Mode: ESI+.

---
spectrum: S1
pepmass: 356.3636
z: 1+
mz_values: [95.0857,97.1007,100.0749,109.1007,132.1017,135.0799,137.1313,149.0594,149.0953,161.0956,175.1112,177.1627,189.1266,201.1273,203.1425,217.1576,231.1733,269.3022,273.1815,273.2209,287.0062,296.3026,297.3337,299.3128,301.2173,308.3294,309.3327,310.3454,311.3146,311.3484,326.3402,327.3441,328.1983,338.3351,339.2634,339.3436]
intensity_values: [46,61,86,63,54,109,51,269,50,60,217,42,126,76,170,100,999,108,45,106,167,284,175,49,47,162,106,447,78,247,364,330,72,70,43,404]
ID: Small ions: 109.1007 C8H13+, 97.1007 C7H13+. No confident formula. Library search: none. Retention time: 1936 s.

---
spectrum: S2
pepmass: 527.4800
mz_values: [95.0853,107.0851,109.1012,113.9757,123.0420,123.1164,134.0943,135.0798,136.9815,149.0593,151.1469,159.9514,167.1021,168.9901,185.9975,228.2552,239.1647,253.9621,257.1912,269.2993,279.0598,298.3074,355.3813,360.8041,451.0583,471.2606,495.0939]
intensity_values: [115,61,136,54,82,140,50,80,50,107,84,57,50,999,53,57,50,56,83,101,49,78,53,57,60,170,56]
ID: Small ions: 123.1164 C9H15+, 109.1012 C8H13+, 107.0851 C8H11+, 95.0853 C7H11+. No confident formula. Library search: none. Retention time: 1940 s.

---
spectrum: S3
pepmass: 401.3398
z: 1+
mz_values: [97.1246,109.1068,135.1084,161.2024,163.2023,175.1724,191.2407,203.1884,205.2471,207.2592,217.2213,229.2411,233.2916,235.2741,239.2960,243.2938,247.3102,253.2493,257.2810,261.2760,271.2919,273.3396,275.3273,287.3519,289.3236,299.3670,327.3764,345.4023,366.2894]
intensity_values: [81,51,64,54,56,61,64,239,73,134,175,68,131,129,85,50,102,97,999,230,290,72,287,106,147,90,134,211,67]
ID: Tentative composition C27H45O2+. Much of the strong signal is not assigned to this ion. Retention time: 1941 s.

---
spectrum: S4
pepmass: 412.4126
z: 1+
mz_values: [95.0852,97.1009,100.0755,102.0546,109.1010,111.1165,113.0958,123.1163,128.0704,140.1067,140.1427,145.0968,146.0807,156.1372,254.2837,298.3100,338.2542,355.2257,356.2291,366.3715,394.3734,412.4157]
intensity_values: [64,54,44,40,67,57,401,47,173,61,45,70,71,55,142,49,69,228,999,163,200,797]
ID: Tentative composition C26H54NO2+. Retention time: 1943 s.

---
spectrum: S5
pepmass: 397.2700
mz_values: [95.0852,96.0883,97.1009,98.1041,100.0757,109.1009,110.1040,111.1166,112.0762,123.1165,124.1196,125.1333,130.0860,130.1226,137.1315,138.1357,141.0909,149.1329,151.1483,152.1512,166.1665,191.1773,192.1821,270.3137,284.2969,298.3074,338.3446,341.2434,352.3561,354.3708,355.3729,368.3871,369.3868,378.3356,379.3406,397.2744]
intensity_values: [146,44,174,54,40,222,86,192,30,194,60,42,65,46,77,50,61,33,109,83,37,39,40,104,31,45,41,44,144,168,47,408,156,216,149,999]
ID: Small ions: 151.1483 C11H19+, 149.1329 C11H17+, 125.1333 C9H17+, 123.1165 C9H15+, 112.0762 C6H10NO+, 111.1166 C8H15+, 109.1009 C8H13+, 97.1009 C7H13+, 95.0852 C7H11+. No confident formula. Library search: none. Retention time: 1946 s.

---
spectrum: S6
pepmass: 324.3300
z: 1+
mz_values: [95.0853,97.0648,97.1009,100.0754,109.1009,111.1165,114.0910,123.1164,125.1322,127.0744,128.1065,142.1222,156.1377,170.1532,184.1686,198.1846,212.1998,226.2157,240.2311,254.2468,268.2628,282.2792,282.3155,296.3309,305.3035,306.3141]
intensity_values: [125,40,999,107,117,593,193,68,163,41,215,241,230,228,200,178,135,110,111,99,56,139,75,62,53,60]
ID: Small ions: 123.1164 C9H15+, 111.1165 C8H15+, 109.1009 C8H13+, 97.1009 C7H13+, 95.0853 C7H11+. No confident formula. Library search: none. Retention time: 1946 s.

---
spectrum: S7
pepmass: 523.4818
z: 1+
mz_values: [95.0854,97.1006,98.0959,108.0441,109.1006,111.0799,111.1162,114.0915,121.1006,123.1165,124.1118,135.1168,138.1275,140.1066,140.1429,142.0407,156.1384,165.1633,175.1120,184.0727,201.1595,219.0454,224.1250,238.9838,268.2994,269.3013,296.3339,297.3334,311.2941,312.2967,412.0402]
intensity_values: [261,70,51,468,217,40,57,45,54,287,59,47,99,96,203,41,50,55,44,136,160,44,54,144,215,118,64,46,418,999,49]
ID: Small ions: 165.1633 C12H21+, 140.1429 C9H18N+, 138.1275 C9H16N+, 124.1118 C8H14N+, 123.1165 C9H15+, 121.1006 C9H13+, 111.1162 C8H15+, 109.1006 C8H13+, 98.0959 C6H12N+, 97.1006 C7H13+, 95.0854 C7H11+. No confident formula. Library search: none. Retention time: 1950 s.

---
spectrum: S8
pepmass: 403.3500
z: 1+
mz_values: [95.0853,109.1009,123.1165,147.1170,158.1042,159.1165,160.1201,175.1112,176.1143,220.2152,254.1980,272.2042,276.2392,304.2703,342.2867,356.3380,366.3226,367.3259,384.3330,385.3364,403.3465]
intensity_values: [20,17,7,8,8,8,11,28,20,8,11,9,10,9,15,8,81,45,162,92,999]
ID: Small ions: 147.1170 C11H15+, 109.1009 C8H13+, 95.0853 C7H11+. No confident formula. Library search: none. Retention time: 1957 s.

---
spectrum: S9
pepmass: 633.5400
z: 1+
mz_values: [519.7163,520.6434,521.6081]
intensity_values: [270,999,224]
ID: Reads as inorganic or metal-containing ion. Retention time: 1963 s.

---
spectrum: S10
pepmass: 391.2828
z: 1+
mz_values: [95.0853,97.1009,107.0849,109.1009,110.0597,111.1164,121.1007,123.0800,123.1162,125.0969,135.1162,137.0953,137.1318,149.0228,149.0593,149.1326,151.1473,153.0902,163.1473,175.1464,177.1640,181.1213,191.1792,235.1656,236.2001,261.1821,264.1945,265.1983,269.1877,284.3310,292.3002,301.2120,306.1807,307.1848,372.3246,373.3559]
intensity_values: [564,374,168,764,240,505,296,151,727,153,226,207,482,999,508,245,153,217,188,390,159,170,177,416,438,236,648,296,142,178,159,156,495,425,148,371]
ann: ["C7H11+","C7H13+","C8H11+","C8H13+",null,"C8H15+","C9H13+","C8H11O+","C9H15+","C8H13O+","C10H15+","C9H13O+","C10H17+","C8H5O3+","C9H9O2+","C11H17+","C11H19+","C9H13O2+","C12H19+","C13H19+","C13H21+","C11H17O2+","C14H23+",null,null,null,null,null,null,null,null,null,"C18H26O4+•",null,null,null]
ID: Ion C24H39O4+, likely [M+H]+ of C24H38O4; structure open. Retention time: 1963 s.

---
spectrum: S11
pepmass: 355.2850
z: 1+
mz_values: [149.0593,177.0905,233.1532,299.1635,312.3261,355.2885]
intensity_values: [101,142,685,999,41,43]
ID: Tentative composition C21H39O4+. This scan alone may not settle the call. Retention time: 1965 s.

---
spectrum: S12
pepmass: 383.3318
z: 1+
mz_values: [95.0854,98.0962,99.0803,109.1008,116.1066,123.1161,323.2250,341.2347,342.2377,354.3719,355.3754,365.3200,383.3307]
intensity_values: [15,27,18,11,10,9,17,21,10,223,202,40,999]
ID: Tentative composition C27H43O+. This scan alone may not settle the call. Retention time: 1965 s.

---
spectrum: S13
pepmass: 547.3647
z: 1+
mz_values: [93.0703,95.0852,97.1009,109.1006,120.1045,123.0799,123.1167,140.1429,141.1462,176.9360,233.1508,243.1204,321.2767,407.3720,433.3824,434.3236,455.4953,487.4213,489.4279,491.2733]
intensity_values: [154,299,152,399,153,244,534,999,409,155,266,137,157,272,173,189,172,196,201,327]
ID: Small ions: 140.1429 C9H18N+, 123.1167 C9H15+, 109.1006 C8H13+, 97.1009 C7H13+, 95.0852 C7H11+, 93.0703 C7H9+. No confident formula. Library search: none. Retention time: 1969 s.

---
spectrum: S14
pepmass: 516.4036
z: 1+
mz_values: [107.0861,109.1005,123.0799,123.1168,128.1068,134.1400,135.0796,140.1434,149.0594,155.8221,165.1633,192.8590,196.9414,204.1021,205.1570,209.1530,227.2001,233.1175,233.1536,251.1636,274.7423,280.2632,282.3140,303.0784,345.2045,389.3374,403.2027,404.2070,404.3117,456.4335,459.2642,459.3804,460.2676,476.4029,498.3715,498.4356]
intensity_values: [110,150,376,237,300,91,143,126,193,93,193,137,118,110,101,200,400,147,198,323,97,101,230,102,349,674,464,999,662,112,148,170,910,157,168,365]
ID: Small ions: 165.1633 C12H21+, 140.1434 C9H18N+, 123.1168 C9H15+, 109.1005 C8H13+, 107.0861 C8H11+. No confident formula. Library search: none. Retention time: 1972 s.

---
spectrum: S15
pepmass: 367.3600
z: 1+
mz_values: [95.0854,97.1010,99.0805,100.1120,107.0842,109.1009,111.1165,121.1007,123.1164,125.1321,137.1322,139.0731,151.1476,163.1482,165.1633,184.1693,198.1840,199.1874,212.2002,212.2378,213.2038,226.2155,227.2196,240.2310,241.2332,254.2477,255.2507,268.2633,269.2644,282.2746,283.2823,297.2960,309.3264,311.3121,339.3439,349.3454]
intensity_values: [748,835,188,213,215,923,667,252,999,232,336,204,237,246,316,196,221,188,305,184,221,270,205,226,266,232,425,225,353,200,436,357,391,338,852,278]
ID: Small ions: 165.1633 C12H21+, 163.1482 C12H19+, 151.1476 C11H19+, 137.1322 C10H17+, 125.1321 C9H17+, 123.1164 C9H15+, 121.1007 C9H13+, 111.1165 C8H15+, 109.1009 C8H13+, 100.1120 C6H14N+, 97.1010 C7H13+, 95.0854 C7H11+. No confident formula. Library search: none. Retention time: 1973 s.

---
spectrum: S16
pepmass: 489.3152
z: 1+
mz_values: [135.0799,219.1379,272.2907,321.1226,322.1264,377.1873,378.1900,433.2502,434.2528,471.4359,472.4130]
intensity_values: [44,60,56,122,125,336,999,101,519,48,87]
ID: Tentative composition C29H46O4P+. This scan alone may not settle the call. Retention time: 1974 s.

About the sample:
Organism or sample type: Homo sapiens
Acquired on: LTQ Orbitrap Velos
Sample metadata: time: 24 h; material: primary human airway epithelial cells; method: lipidomics LC-MS/MS positive mode, HSS T3 column, LTQ Orbitrap Velos; treatment: icMERS-CoV infection
Study: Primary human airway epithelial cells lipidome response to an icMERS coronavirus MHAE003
